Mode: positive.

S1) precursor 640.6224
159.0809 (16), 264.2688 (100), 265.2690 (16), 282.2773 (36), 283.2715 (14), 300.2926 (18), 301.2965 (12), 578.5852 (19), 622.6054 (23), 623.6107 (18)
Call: A weak lead: Cer 40:0;O3, C40H81NO4, [M+H]+. RT = 7.0 min.
Annotated peaks: 264.2688: C18H34N+; 578.5852: C38H76NO2+ (C2H6O2 lost)

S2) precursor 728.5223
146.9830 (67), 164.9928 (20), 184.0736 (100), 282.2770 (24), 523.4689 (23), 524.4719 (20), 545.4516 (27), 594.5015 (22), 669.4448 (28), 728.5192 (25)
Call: Ion C40H75NO8P+, likely [M+H]+ of C40H74NO8P; structure open. Likely class: Glycerophospholipids. RT = 8.0 min.
Annotated peaks: 146.9830: C4H4O4P+; 184.0736: C5H15NO4P+; 594.5015: C36H69NO3P+ (C4H6O5 lost); 728.5192: precursor

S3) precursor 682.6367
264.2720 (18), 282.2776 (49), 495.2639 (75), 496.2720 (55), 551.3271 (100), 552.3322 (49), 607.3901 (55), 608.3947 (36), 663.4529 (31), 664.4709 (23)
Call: Ion formula probably C42H84NO5+. Much of the strong signal is not assigned to this ion. RT = 7.5 min

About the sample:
Organism: Mus musculus
Mass spectrometer: impact
Material: feces
Genotype: ApoE knockout
Title: ApoE-Knockout Mice Hypoxia Antibiotics
MassIVE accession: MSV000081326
